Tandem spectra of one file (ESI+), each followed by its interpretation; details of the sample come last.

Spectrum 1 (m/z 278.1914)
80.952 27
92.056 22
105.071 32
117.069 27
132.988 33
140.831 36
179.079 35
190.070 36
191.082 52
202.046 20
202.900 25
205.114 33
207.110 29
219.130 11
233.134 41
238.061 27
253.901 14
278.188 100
Tentative composition C20H24N+. A better scan would help confirm this. Much of the strong signal is not assigned to this ion. RT = 9.8 min

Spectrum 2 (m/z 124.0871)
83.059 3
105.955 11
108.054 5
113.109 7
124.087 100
Tentative composition C6H10N3+. A better scan would help confirm this. RT = 9.8 min

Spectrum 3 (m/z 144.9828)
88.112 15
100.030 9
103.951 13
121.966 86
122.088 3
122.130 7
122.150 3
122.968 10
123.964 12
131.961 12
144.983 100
Tentative composition C5H2N2NaS+. A better scan would help confirm this. RT = 9.8 min

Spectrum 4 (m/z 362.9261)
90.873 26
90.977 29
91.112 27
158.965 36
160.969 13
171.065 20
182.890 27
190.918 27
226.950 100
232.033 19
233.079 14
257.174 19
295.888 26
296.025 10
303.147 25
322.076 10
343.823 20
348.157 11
Reads as inorganic or metal-containing ion. A better scan would help confirm this. RT = 9.9 min

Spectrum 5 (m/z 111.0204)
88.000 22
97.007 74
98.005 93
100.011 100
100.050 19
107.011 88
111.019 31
Tentative composition C2H8O3P+. A better scan would help confirm this. RT = 9.9 min

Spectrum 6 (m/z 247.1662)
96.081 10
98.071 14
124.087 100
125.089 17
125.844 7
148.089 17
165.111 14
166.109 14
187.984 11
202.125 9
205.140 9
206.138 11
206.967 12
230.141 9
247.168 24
Tentative composition C12H19N6+. A better scan would help confirm this. RT = 9.9 min.
Annotated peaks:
  247.168 precursor
  230.141 C12H16N5+ loss of NH3
  206.138 C10H16N5+ loss of C2H3N
  166.109 C7H12N5+ loss of C5H7N
  124.087 C6H10N3+
  98.071 C4H8N3+
  96.081 C6H10N+

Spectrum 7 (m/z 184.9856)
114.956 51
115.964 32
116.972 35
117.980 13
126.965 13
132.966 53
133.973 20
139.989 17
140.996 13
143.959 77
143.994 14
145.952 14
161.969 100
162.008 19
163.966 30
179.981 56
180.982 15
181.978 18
Reads as inorganic or metal-containing ion. A better scan would help confirm this. RT = 10.0 min

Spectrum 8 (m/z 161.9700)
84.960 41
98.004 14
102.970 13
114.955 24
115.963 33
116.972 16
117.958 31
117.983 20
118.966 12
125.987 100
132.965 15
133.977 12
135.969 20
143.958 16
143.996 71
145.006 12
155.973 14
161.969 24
Reads as inorganic or metal-containing ion. RT = 10.0 min

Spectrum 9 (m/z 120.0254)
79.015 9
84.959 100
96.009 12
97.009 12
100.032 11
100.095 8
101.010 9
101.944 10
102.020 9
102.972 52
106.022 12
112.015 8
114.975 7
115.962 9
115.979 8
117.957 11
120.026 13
Reads as inorganic or metal-containing ion. RT = 10.0 min

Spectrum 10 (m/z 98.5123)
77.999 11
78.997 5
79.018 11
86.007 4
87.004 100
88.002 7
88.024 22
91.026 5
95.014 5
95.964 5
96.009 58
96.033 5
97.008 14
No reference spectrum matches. Formula: undetermined. RT = 10.0 min

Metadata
Study organism: Homo sapiens
Acquired on: maXis
Preparation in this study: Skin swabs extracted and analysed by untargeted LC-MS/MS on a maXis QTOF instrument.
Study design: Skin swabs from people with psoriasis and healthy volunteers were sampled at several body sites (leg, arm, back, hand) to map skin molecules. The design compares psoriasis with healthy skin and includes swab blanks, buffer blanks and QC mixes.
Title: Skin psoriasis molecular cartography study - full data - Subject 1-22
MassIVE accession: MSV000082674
